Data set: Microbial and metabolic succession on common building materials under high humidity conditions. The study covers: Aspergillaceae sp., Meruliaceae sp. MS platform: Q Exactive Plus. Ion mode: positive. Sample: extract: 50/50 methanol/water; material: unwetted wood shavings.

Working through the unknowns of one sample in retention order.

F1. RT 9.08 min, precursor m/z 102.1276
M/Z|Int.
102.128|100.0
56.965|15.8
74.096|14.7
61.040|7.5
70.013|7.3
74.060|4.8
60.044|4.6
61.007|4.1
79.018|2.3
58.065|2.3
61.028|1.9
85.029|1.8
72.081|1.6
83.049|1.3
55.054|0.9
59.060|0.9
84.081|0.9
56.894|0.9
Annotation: Composition C6H16N+; not identified further.

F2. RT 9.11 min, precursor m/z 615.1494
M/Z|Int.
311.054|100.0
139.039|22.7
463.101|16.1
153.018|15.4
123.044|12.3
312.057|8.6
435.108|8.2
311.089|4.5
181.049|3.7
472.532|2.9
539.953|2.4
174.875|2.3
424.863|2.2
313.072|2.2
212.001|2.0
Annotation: By mass alone: 139.039 C7H7O3+, 123.044 C7H7O2+.

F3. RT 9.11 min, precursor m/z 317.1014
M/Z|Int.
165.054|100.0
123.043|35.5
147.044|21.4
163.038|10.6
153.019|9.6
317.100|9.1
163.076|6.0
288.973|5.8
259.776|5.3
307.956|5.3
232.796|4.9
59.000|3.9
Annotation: C17H17O6+; most likely C17H16O6 as [M+H]+. No structure assigned.
Peak formulas, by exact mass: 123.043: C7H7O2+ | 147.044: C9H7O2+ | 153.019: C7H5O4+ | 163.038: C9H7O3+ | 163.076: C10H11O2+ | 165.054: C9H9O3+ | 317.100: precursor

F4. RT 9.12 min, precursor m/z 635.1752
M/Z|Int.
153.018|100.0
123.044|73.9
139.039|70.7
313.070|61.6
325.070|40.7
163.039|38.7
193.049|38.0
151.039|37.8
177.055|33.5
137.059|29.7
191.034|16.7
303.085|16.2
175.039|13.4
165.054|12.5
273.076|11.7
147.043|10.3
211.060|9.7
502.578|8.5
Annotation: C33H31O13+; most likely C33H30O13 as [M+H]+. No structure assigned.
Peak formulas, by exact mass: 123.044: C7H7O2+ | 137.059: C8H9O2+ | 139.039: C7H7O3+ | 147.043: C9H7O2+ | 151.039: C8H7O3+ | 153.018: C7H5O4+ | 163.039: C9H7O3+ | 165.054: C9H9O3+ | 175.039: C10H7O3+ | 177.055: C10H9O3+ | 191.034: C10H7O4+ | 193.049: C10H9O4+ | 211.060: C10H11O5+ | 273.076: C15H13O5+ | 303.085: C16H15O6+ | 313.070: C17H13O6+ | 325.070: C18H13O6+

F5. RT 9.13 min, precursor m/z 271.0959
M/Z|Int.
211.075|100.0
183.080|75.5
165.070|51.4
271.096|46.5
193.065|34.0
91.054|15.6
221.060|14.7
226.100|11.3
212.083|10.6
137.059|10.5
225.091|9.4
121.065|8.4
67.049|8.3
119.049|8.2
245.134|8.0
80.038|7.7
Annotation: [M+H]+ of C16H14O4; a weak lead is COc1cc(C=Cc2ccc(O)c(C=O)c2)ccc1O or something close to it.
Ranked candidates for C16H14O4 [M+H]+: 0.34 COc1cc(C=Cc2ccc(O)c(C=O)c2)ccc1O | 0.03 COc1cc(C=Cc2ccc(O)cc2)cc(C=O)c1O (in silico) | 0.63 other
Peak formulas, by exact mass: 91.054: C7H7+ | 119.049: C8H7O+ | 121.065: C8H9O+ | 137.059: C8H9O2+ | 165.070: C13H9+ | 183.080: C13H11O+ loss of C3H4O3 | 193.065: C14H9O+ loss of C2H6O3 | 211.075: C14H11O2+ loss of C2H4O2 | 212.083: C14H12O2+• | 221.060: C15H9O2+ loss of CH6O2 | 225.091: C15H13O2+ loss of CH2O2 | 271.096: precursor

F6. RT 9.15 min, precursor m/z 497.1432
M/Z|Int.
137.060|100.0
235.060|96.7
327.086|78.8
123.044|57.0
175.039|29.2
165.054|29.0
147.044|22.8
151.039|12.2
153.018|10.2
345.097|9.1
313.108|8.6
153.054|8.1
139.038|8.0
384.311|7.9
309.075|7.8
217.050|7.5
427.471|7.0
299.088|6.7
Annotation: Tentative formulas, best first: C26H25O10+ 0.85. Assuming C26H25O10+: fragment formulas: 345.097 C18H17O7+, 327.086 C18H15O6+, 313.108 C18H17O5+, 309.075 C18H13O5+, 235.060 C12H11O5+, 217.050 C12H9O4+, 175.039 C10H7O3+, 165.054 C9H9O3+, 153.054 C8H9O3+, 153.018 C7H5O4+, 151.039 C8H7O3+, 147.044 C9H7O2+, 139.038 C7H7O3+, 137.060 C8H9O2+, 123.044 C7H7O2+.

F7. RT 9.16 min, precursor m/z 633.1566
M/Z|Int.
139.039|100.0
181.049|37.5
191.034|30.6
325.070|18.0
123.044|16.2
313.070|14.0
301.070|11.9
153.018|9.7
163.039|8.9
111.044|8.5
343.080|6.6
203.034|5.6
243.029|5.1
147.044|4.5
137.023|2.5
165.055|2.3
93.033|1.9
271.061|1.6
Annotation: By mass alone: 139.039 C7H7O3+, 123.044 C7H7O2+, 111.044 C6H7O2+. Tentative formulas, best first: C28H29N2O15+ 0.20.

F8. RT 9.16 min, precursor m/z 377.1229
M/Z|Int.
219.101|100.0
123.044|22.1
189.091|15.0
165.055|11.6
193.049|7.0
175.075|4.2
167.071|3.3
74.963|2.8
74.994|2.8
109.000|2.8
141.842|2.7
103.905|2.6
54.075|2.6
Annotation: Ion formula probably C19H21O8+.
Peak formulas, by exact mass: 123.044: C7H7O2+ | 165.055: C9H9O3+ | 175.075: C11H11O2+ | 189.091: C12H13O2+ | 193.049: C10H9O4+ | 219.101: C13H15O3+

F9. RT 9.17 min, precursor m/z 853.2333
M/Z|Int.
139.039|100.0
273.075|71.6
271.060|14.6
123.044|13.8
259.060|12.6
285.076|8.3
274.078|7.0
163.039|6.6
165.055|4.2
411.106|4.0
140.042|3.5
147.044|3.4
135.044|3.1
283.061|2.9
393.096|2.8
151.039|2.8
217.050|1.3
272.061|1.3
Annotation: By mass alone: 139.039 C7H7O3+, 123.044 C7H7O2+.

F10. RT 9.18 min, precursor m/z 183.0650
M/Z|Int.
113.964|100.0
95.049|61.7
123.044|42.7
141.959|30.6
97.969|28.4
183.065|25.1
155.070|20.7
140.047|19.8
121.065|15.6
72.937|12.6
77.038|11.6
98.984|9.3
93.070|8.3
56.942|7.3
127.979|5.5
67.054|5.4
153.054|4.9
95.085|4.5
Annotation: C9H11O4+; most likely C9H10O4 as [M+H]+. No structure assigned.
Ranked candidates for C9H10O4 [M+H]+: 0.38 Syringaldehyde, COc1cc(C=O)cc(OC)c1O | 0.62 other
Peak formulas, by exact mass: 67.054: C5H7+ | 77.038: C6H5+ | 93.070: C7H9+ loss of C2H2O4 | 95.049: C6H7O+ loss of C3H4O3 | 95.085: C7H11+ loss of C2O4 | 121.065: C8H9O+ loss of CH2O3 | 123.044: C7H7O2+ loss of C2H4O2 | 140.047: C7H8O3+• | 153.054: C8H9O3+ loss of CH2O | 155.070: C8H11O3+ loss of CO | 183.065: precursor

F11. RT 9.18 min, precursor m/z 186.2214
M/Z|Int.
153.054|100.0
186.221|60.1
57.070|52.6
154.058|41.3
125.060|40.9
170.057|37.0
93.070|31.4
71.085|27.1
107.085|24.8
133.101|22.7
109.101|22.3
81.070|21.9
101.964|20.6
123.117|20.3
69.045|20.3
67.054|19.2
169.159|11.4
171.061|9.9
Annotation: Composition C12H28N+; not identified further. Some main peaks are unassigned, so the spectrum may be mixed.

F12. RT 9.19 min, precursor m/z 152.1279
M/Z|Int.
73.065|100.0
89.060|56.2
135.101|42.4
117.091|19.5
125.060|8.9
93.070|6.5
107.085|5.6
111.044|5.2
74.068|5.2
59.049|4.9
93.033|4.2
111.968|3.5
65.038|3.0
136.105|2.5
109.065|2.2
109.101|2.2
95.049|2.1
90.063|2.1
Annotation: Tentatively 2-(2-Ethoxyethoxy)ethanol, CCOCCOCCO (C6H14O3, [M+NH4]+).
Ranked candidates for C6H14O3 [M+NH4]+: 0.54 2-(2-Ethoxyethoxy)ethanol, CCOCCOCCO | 0.46 other
Peak formulas, by exact mass: 59.049: C3H7O+ loss of C3H11NO2 | 73.065: C4H9O+ loss of C2H9NO2 | 89.060: C4H9O2+ loss of C2H9NO | 117.091: C6H13O2+ loss of H2O + NH3 | 135.101: C6H15O3+ loss of NH3

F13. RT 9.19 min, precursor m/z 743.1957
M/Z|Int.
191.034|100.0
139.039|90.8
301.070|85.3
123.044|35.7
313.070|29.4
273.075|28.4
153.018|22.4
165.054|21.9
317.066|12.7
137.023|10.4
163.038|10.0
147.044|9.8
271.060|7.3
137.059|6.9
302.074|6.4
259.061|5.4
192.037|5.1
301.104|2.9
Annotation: By mass alone: 139.039 C7H7O3+, 123.044 C7H7O2+. Tentative formulas, best first: C31H39N2O17S+ 0.39.

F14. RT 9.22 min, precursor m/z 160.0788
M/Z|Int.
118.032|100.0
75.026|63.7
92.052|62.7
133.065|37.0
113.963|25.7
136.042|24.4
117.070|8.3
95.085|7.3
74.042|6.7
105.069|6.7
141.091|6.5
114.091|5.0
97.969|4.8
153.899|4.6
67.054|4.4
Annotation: Ion formula probably C7H14NOS+.
Peak formulas, by exact mass: 67.054: C5H7+ loss of C2H7NOS | 75.026: C3H7S+ loss of C4H7NO | 92.052: C3H10NS+ loss of C4H4O | 95.085: C7H11+ loss of H3NOS | 114.091: C6H12NO+ loss of CH2S | 118.032: C4H8NOS+ loss of C3H6

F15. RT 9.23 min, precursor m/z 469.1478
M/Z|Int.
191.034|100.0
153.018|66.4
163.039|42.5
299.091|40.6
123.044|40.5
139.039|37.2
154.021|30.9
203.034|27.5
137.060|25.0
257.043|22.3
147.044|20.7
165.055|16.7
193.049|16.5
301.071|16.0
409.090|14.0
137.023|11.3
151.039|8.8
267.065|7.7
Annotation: Tentative formulas, best first: C25H25O9+ 0.77; C17H29N2O11S+ 0.14. Assuming C25H25O9+: assigned ions: 409.090 C22H17O8+, 301.071 C16H13O6+, 299.091 C17H15O5+, 267.065 C16H11O4+, 257.043 C14H9O5+, 203.034 C11H7O4+, 193.049 C10H9O4+, 191.034 C10H7O4+, 165.055 C9H9O3+, 163.039 C9H7O3+, 153.018 C7H5O4+, 151.039 C8H7O3+, 147.044 C9H7O2+, 139.039 C7H7O3+, 137.060 C8H9O2+, 137.023 C7H5O3+, 123.044 C7H7O2+.

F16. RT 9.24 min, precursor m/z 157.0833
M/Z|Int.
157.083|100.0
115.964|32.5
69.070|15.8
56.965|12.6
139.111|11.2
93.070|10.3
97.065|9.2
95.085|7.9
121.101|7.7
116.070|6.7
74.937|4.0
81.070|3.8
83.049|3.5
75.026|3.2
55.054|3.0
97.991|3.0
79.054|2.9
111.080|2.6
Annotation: Composition C6H14NaO3+; not identified further. This ion alone may not settle the call.

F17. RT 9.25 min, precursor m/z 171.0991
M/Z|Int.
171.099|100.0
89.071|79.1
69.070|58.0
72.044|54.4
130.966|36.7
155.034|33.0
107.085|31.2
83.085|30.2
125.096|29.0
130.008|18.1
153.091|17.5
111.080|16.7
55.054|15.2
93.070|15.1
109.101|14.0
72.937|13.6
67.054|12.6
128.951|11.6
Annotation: Composition C7H16NaO3+; not identified further. This ion alone may not settle the call.

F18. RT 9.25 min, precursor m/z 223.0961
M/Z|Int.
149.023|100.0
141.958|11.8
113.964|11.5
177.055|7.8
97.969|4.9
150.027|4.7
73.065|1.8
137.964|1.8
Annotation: Tentatively Diethyl phthalate, CCOC(=O)c1ccccc1C(=O)OCC (C12H14O4, [M+H]+). Likely class: Benzene and substituted derivatives.
Ranked candidates for C12H14O4 [M+H]+: 0.63 Diethyl phthalate, CCOC(=O)c1ccccc1C(=O)OCC | 0.37 other
Peak formulas, by exact mass: 149.023: C8H5O3+ loss of C4H10O | 177.055: C10H9O3+ loss of C2H6O

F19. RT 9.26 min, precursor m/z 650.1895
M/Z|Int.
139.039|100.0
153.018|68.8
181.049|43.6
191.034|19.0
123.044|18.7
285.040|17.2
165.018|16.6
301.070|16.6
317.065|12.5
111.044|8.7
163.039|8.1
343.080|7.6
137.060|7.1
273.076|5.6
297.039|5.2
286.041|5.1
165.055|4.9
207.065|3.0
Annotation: By mass alone: 139.039 C7H7O3+, 123.044 C7H7O2+, 111.044 C6H7O2+. Tentative formulas, best first: C24H37NNaO18+ 0.18; C26H36NO18+ 0.13.

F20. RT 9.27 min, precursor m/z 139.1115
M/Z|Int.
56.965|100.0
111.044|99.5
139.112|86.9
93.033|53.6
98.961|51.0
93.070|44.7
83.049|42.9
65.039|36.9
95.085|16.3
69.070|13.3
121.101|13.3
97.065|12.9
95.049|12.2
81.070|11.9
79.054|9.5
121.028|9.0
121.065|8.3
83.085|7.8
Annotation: Composition C9H15O+; not identified further.

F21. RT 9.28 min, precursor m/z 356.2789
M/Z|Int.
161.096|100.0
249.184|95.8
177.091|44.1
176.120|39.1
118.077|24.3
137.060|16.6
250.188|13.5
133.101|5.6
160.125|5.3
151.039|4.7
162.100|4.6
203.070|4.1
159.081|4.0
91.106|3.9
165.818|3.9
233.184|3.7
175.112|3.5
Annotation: Tentatively 1,4-bis(2-tert-butylperoxypropan-2-yl)benzene, CC(C)(C)OOC(C)(C)c1ccc(C(C)(C)OOC(C)(C)C)cc1 (C20H34O4, [M+NH4]+).
Ranked candidates for C20H34O4 [M+NH4]+: 0.57 1,4-bis(2-tert-butylperoxypropan-2-yl)benzene, CC(C)(C)OOC(C)(C)c1ccc(C(C)(C)OOC(C)(C)C)cc1 | 0.43 other
Peak formulas, by exact mass: 118.077: C9H10+• | 133.101: C10H13+ | 137.060: C8H9O2+ | 151.039: C8H7O3+ | 161.096: C11H13O+ | 176.120: C12H16O+• | 177.091: C11H13O2+

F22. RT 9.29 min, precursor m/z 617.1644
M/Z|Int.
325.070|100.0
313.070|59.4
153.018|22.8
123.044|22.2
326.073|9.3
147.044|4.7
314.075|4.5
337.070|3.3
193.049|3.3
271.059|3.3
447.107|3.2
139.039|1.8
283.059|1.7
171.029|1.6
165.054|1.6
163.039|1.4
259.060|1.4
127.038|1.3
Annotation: C33H29O12+; most likely C33H28O12 as [M+H]+. No structure assigned.
Peak formulas, by exact mass: 123.044: C7H7O2+ | 147.044: C9H7O2+ | 153.018: C7H5O4+ | 313.070: C17H13O6+ | 325.070: C18H13O6+

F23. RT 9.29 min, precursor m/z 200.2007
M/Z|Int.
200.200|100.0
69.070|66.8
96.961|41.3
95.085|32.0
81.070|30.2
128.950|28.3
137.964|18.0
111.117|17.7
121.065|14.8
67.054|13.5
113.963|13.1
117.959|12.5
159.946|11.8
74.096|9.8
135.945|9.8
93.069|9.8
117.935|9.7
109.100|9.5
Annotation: C12H26NO+; most likely C12H25NO as [M+H]+. No structure assigned.
Peak formulas, by exact mass: 67.054: C5H7+ | 69.070: C5H9+ | 74.096: C4H12N+ | 81.070: C6H9+ | 93.069: C7H9+ | 95.085: C7H11+ | 109.100: C8H13+ loss of C4H13NO | 111.117: C8H15+ loss of C4H11NO | 200.200: precursor

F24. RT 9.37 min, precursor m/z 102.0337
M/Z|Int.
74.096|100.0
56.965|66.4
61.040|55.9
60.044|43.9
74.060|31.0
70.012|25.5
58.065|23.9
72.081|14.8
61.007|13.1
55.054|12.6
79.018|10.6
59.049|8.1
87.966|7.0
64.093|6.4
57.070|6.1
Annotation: No annotation.

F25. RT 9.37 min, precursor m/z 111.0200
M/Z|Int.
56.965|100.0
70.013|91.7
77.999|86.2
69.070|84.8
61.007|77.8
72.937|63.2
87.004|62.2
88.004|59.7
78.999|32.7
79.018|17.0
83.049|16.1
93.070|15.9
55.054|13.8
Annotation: No annotation.
